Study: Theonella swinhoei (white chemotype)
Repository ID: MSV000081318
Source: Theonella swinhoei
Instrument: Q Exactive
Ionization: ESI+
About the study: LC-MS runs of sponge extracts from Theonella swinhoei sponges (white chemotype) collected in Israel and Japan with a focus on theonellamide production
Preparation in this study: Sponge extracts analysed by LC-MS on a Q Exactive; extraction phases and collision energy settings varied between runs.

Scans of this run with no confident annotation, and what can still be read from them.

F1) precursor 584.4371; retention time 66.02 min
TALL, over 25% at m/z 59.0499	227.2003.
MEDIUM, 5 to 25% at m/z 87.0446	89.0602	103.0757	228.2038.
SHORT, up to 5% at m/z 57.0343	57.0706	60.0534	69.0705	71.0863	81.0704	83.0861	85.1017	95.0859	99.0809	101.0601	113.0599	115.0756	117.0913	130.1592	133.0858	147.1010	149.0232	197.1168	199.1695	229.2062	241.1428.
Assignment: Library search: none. No confident formula. Small ions: 103.0757 C5H11O2+, 89.0602 C4H9O2+, 87.0446 C4H7O2+, 59.0499 C3H7O+.

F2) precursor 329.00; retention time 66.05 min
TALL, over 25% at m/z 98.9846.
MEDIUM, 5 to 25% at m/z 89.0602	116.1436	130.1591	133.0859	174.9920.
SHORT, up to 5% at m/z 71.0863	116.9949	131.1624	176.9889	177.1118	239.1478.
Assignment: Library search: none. No confident formula. Small ions: 116.1436 C7H18N+, 89.0602 C4H9O2+.

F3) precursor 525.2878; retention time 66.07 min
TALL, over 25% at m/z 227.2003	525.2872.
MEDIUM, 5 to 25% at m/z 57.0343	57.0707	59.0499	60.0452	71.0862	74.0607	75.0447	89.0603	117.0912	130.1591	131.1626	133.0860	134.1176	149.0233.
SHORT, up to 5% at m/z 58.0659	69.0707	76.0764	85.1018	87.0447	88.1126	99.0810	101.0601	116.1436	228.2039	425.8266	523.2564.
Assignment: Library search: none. No confident formula. Small ions: 134.1176 C6H16NO2+, 130.1591 C8H20N+, 117.0912 C6H13O2+, 116.1436 C7H18N+, 101.0601 C5H9O2+, 99.0810 C6H11O+, 89.0603 C4H9O2+, 88.1126 C5H14N+, 87.0447 C4H7O2+, 85.1018 C6H13+, 76.0764 C3H10NO+, 75.0447 C3H7O2+, 74.0607 C3H8NO+, 71.0862 C5H11+, 69.0707 C5H9+, 60.0452 C2H6NO+, 59.0499 C3H7O+, 58.0659 C3H8N+, 57.0707 C4H9+, 57.0343 C3H5O+.

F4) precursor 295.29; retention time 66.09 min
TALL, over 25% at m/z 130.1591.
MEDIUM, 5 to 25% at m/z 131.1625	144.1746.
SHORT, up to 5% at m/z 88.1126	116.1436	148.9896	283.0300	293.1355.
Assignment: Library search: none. No confident formula.

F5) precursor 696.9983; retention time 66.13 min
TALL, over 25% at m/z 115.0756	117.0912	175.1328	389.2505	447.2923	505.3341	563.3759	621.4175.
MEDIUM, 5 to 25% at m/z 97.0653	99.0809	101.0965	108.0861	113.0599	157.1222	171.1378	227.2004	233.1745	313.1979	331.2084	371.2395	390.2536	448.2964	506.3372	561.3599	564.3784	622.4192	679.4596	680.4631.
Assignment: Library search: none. No confident formula. Small ions: 115.0756 C6H11O2+, 101.0965 C6H13O+, 99.0809 C6H11O+, 97.0653 C6H9O+.

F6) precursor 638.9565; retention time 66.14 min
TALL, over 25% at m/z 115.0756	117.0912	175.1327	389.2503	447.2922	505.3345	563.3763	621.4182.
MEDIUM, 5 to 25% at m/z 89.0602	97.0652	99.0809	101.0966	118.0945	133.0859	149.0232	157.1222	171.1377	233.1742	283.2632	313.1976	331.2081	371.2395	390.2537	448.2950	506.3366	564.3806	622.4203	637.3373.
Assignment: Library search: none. No confident formula. Small ions: 115.0756 C6H11O2+, 101.0966 C6H13O+, 99.0809 C6H11O+, 97.0652 C6H9O+, 89.0602 C4H9O2+.

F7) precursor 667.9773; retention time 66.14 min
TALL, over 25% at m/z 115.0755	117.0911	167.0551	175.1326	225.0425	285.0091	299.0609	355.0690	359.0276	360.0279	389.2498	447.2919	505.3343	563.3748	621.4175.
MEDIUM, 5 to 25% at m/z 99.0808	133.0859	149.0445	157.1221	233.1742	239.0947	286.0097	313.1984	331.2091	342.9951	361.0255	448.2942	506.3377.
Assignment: Likely siloxane background ion.

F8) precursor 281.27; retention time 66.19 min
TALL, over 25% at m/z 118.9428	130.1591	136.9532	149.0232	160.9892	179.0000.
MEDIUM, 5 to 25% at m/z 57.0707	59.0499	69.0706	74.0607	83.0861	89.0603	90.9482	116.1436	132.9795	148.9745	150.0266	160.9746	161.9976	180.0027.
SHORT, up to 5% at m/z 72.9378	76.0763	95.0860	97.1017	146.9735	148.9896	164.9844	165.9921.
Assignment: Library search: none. No confident formula. Small ions: 130.1591 C8H20N+, 116.1436 C7H18N+, 74.0607 C3H8NO+, 69.0706 C5H9+, 59.0499 C3H7O+, 57.0707 C4H9+.

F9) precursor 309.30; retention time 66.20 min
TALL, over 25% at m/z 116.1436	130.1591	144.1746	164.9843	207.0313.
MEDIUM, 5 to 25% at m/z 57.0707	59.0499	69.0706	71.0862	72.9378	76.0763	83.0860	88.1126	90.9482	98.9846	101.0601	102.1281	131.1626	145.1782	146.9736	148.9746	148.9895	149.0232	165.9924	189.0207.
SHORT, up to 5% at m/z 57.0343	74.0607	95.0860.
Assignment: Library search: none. No confident formula. Small ions: 130.1591 C8H20N+, 116.1436 C7H18N+, 102.1281 C6H16N+, 101.0601 C5H9O2+, 88.1126 C5H14N+, 83.0860 C6H11+, 76.0763 C3H10NO+, 71.0862 C5H11+, 69.0706 C5H9+, 59.0499 C3H7O+, 57.0707 C4H9+.

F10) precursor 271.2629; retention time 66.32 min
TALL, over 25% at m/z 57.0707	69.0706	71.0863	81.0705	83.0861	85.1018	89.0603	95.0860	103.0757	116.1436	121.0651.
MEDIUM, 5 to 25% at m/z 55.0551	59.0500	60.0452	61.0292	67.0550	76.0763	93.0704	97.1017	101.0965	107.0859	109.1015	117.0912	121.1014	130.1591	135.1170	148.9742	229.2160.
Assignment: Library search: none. No confident formula. Small ions: 103.0757 C5H11O2+, 101.0965 C6H13O+, 97.1017 C7H13+, 89.0603 C4H9O2+, 85.1018 C6H13+, 83.0861 C6H11+, 71.0863 C5H11+, 69.0706 C5H9+, 67.0550 C5H7+, 61.0292 C2H5O2+, 60.0452 C2H6NO+, 59.0500 C3H7O+, 57.0707 C4H9+, 55.0551 C4H7+.

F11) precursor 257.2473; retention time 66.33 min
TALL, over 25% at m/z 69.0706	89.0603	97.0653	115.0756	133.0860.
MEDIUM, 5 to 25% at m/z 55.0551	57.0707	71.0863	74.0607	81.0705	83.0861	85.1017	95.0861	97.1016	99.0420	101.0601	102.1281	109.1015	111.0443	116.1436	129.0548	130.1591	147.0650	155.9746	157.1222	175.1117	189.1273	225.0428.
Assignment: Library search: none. No confident formula. Small ions: 115.0756 C6H11O2+, 101.0601 C5H9O2+, 97.1016 C7H13+, 89.0603 C4H9O2+, 85.1017 C6H13+, 83.0861 C6H11+, 71.0863 C5H11+, 69.0706 C5H9+, 57.0707 C4H9+, 55.0551 C4H7+.

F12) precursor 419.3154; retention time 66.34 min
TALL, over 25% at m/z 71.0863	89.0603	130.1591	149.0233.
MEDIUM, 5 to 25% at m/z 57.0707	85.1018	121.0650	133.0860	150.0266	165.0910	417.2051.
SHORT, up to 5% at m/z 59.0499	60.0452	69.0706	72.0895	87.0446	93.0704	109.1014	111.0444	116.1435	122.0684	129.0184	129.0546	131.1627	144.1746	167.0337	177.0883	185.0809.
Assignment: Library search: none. No confident formula. Small ions: 130.1591 C8H20N+, 89.0603 C4H9O2+, 85.1018 C6H13+, 71.0863 C5H11+, 57.0707 C4H9+.

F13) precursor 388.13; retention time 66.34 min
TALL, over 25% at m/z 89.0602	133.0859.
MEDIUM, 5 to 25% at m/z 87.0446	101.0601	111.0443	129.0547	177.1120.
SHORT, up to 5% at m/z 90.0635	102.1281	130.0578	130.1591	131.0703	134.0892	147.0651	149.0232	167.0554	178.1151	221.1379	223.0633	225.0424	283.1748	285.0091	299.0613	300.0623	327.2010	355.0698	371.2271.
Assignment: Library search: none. No confident formula. Small ions: 111.0443 C6H7O2+, 101.0601 C5H9O2+, 89.0602 C4H9O2+, 87.0446 C4H7O2+.

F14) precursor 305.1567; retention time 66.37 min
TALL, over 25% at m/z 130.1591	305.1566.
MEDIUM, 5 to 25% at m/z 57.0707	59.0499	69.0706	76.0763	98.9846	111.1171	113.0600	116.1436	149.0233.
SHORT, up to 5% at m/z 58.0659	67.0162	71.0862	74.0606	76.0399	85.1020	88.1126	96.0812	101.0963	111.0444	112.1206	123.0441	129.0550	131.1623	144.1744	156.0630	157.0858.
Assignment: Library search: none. No confident formula. Small ions: 130.1591 C8H20N+, 116.1436 C7H18N+, 113.0600 C6H9O2+, 111.1171 C8H15+, 111.0444 C6H7O2+, 101.0963 C6H13O+, 96.0812 C6H10N+, 88.1126 C5H14N+, 85.1020 C6H13+, 76.0763 C3H10NO+, 76.0399 C2H6NO2+, 74.0606 C3H8NO+, 71.0862 C5H11+, 69.0706 C5H9+, 59.0499 C3H7O+, 58.0659 C3H8N+, 57.0707 C4H9+.

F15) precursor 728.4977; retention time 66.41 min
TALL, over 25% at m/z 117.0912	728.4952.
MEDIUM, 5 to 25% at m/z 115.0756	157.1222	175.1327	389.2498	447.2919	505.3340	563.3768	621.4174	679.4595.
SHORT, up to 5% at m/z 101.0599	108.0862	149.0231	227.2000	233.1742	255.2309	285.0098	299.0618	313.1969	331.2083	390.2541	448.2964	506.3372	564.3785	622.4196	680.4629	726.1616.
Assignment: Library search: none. No confident formula. Small ions: 115.0756 C6H11O2+, 101.0599 C5H9O2+.

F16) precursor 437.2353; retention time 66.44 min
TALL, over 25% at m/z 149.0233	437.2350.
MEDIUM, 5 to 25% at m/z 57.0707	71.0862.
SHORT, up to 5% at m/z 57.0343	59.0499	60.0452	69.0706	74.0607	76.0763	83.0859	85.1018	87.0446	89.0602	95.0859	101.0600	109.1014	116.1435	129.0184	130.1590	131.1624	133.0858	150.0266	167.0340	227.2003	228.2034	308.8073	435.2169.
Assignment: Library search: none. No confident formula. Small ions: 130.1590 C8H20N+, 89.0602 C4H9O2+, 85.1018 C6H13+, 71.0862 C5H11+, 59.0499 C3H7O+, 57.0707 C4H9+.

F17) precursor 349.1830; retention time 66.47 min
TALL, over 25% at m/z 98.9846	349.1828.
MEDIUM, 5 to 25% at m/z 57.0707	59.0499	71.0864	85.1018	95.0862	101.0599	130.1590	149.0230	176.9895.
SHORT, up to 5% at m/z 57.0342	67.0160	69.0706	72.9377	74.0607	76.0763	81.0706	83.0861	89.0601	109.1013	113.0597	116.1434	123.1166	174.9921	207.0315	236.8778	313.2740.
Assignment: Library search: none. No confident formula. Small ions: 130.1590 C8H20N+, 116.1434 C7H18N+, 109.1013 C8H13+, 101.0599 C5H9O2+, 95.0862 C7H11+, 89.0601 C4H9O2+, 85.1018 C6H13+, 83.0861 C6H11+, 71.0864 C5H11+, 69.0706 C5H9+, 59.0499 C3H7O+, 57.0707 C4H9+.

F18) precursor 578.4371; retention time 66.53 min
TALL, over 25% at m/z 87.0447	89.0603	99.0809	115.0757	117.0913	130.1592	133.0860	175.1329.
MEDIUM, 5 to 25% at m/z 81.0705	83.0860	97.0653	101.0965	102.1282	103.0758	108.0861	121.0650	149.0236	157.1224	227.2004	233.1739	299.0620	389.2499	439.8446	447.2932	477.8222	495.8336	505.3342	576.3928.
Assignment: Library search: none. No confident formula. Small ions: 130.1592 C8H20N+, 117.0913 C6H13O2+, 115.0757 C6H11O2+, 103.0758 C5H11O2+, 102.1282 C6H16N+, 101.0965 C6H13O+, 99.0809 C6H11O+, 97.0653 C6H9O+, 89.0603 C4H9O2+, 87.0447 C4H7O2+, 83.0860 C6H11+, 81.0705 C6H9+.

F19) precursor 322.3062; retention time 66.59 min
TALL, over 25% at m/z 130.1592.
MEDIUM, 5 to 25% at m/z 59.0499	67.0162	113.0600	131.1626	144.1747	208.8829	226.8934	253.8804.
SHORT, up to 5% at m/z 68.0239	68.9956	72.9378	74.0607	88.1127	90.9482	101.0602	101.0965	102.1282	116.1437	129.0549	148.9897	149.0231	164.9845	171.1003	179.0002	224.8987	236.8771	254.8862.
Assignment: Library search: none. No confident formula. Small ions: 144.1747 C9H22N+, 130.1592 C8H20N+, 113.0600 C6H9O2+, 59.0499 C3H7O+.
